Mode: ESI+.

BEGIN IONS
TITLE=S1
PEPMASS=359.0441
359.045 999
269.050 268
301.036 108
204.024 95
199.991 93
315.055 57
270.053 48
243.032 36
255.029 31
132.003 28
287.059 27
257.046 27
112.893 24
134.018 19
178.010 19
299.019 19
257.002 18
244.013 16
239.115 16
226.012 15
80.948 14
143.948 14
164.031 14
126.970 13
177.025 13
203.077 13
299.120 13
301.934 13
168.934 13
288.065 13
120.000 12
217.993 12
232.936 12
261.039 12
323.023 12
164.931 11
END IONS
Mass differences fit CO2 to 315.055. Tentative formulas, best first: C14H15O9S+ (score 0.42, explains 83%). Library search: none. RT 0.2 min.

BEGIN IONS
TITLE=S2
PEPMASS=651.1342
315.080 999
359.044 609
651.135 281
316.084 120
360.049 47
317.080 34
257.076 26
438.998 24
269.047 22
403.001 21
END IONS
Tentative formulas, best first: C25H32O18P+ (score 0.18, explains 98%); C30H28NaO15+ (score 0.08, explains 95%). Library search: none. RT 0.3 min.

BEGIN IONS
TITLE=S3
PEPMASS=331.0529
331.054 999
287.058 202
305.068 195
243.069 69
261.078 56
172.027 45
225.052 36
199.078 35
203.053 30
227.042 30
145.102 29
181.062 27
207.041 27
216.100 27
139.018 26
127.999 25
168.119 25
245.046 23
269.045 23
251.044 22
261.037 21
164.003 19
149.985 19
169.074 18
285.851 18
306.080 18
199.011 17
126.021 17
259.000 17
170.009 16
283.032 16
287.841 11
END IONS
The ion is C10H16KN2O8+. This ion alone may not settle the call. RT 0.3 min.

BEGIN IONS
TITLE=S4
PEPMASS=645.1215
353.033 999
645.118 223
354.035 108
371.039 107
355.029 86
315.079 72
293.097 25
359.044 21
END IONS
Tentative formulas, best first: C20H31N4O16P2+ (score 0.15, explains 89%). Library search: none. RT 0.3 min.

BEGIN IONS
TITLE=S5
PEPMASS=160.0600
132.066 999 C5H10NO3+
160.060 982 precursor
114.055 386 C5H8NO2+
88.039 171 C3H6NO2+
86.058 84
101.049 43
115.088 43
133.067 41
103.038 37
88.019 32
133.927 31
100.039 30
END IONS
The ion is C6H10NO4+. This scan alone may not settle the call. Confidence 0.94. RT 0.3 min.
Chance of each structure: 2-(2-oxomorpholin-4-yl)acetic acid, O=C(O)CN1CCOC(=O)C1 as [M+H]+, p=0.09; N-(2-hydroxyethyl)iminodiacetic acid, O=C(O)CN(CCO)CC(=O)O as [M+H-H2O]+, p=0.06; something else, p=0.85

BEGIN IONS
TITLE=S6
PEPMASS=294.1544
160.060 999 C6H10NO4+
132.065 265 C5H10NO3+
276.144 78 C12H22NO6+
161.064 76
247.092 38
114.054 26
230.138 22
258.134 20
END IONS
C12H24NO7+; most likely C12H23NO7 as [M+H]+. No structure assigned. Confidence 0.77. RT 0.4 min.

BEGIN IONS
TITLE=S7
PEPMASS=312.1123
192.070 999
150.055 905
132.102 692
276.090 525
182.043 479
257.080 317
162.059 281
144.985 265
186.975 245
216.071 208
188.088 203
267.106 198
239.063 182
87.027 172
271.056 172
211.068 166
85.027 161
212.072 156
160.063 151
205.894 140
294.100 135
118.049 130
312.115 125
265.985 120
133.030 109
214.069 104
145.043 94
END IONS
Mass differences fit H2O to 294.100, 2 H2O to 276.090. Fragments with one fitting formula: 118.049 C4H8NO3+. Formula: undetermined. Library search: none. RT 0.4 min.

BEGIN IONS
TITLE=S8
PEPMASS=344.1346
182.082 999 C9H12NO3+
165.056 381 C9H9O3+
178.084 300
302.020 252
280.115 240
136.077 224 C8H10NO+
229.997 183
326.125 180 C15H20NO7+
187.055 167
244.102 154 C7H18NO8+
143.057 148
206.986 148
158.014 126
179.090 120
141.008 117
189.113 117 C9H17O4+
194.083 117 C10H12NO3+
224.088 113
288.976 113
327.102 113
99.947 110
192.864 110
308.112 110 C15H18NO6+
144.066 104 C6H10NO3+
137.084 101
328.142 101
159.968 98
185.005 98
174.011 95
228.008 88
342.022 88
301.039 85
299.995 82
115.934 69
183.084 69
145.053 66
END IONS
Tentative composition C15H22NO8+. Confidence 0.58. RT 0.5 min.
Chance of each structure for C15H21NO8 [M+H]+: beta-Glucopyranosyl-O-tyrosine, NC(Cc1ccc(OC2OC(CO)C(O)C(O)C2O)cc1)C(=O)O, p=0.16; something else, p=0.84

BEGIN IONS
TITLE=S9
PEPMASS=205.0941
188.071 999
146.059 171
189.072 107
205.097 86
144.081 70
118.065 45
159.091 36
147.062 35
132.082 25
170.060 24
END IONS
Tentative composition C6H13N4O4+. May be an in-source fragment. RT 1.4 min.

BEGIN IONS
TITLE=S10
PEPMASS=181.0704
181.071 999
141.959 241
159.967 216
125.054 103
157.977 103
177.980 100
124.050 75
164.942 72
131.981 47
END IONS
The ion is C7H9N4O2+. This scan alone may not settle the call. RT 1.8 min.

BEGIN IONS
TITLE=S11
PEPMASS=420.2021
420.201 999 precursor
244.169 163 C16H22NO+
245.173 62
199.112 54 C14H15O+
201.124 30
215.146 10
314.970 10
337.144 8 C21H21O4+
169.131 8
357.016 8
274.956 8
200.117 8
370.965 8
353.081 7
291.008 7
132.985 6
373.406 6
202.121 6
395.801 6
269.143 6
300.845 5
END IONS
Tentatively O=C(O)C1OC(Oc2ccc3c(c2)C24CCCCC2C(C3)NCC4)C(O)C(O)C1O or a related isomer (C22H29NO7, [M+H]+). Likely class: Morphinans. Confidence 0.64. RT 2.2 min.
Chance of each structure for C22H29NO7 [M+H]+: O=C(O)C1OC(Oc2ccc3c(c2)C24CCCCC2C(C3)NCC4)C(O)C(O)C1O, p=0.64; O=C(O)C1OC(Oc2ccc3c(c2)C24CCNC(CC2)CC4CC3)C(O)C(O)C1O, p=0.04; something else, p=0.32

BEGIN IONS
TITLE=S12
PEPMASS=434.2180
434.216 999 precursor
258.185 318 C17H24NO+
259.188 41
201.127 15 C14H17O+
199.108 15
373.326 10
159.081 10
200.116 8
322.997 8
102.876 8
220.936 7
351.971 7
133.064 6
END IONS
Tentative composition C23H32NO7+. This scan alone may not settle the call. Confidence 0.74. RT 2.2 min.
Chance of each structure for C23H31NO7 [M+H]+: dextrorphan O-glucuronide, CN1CCC23CCCCC2C1Cc1ccc(OC2OC(C(=O)O)C(O)C(O)C2O)cc13, p=0.24; CN1CCC23CCC1CC2CCc1ccc(OC2OC(C(=O)O)C(O)C(O)C2O)cc13, p=0.03; something else, p=0.73

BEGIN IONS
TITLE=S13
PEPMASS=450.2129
450.215 999 precursor
274.182 599 C17H24NO2+
199.109 179
259.177 148
331.888 116
257.979 102
254.936 94
314.082 85
229.106 79 C11H17O5+
263.048 74
313.081 74
279.163 68
341.235 65
80.944 54
357.125 48
END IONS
C23H32NO8+; most likely C23H31NO8 as [M+H]+. No structure assigned. This scan alone may not settle the call. Confidence 0.77. RT 2.3 min.
Chance of each structure for C23H31NO8 [M+H]+: C[N+]1([O-])CCC23CCCCC2C1Cc1ccc(OC2OC(C(=O)O)C(O)C(O)C2O)cc13 (in silico), p=0.08; CN1CCC23CCCCC2C1C(O)c1ccc(OC2OC(C(=O)O)C(O)C(O)C2O)cc13, p=0.08; something else, p=0.84

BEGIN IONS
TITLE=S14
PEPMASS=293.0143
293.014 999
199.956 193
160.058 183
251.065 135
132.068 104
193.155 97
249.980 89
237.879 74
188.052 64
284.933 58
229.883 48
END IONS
The ion is C9H10N4NaO2S2+. This ion alone may not settle the call. RT 2.5 min.

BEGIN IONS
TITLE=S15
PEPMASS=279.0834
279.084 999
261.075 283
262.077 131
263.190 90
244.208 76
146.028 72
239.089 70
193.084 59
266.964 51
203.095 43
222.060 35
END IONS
Tentative composition C12H16NaO6+. This scan alone may not settle the call. RT 2.7 min.

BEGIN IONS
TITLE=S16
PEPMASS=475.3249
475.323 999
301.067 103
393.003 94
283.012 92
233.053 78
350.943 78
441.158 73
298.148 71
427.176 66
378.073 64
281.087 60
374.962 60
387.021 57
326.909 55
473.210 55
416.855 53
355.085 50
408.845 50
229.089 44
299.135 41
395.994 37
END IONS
Tentative composition C24H44N4NaO4+. This ion alone may not settle the call. RT 2.7 min.

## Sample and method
Sample origin: Homo sapiens
Acquired on: maXis
Study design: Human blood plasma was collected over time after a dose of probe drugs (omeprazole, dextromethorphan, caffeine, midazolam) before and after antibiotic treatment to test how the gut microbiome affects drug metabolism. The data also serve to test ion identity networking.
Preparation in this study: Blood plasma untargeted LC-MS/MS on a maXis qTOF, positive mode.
Run details: clinical group: before antibiotics; method: LC-MS/MS positive mode maXis; time: 300 min after dosing; treatment: probe drugs (omeprazole, dextromethorphan, caffeine, midazolam); material: blood plasma
Dataset: INN - Drug Metabolism Blood
MassIVE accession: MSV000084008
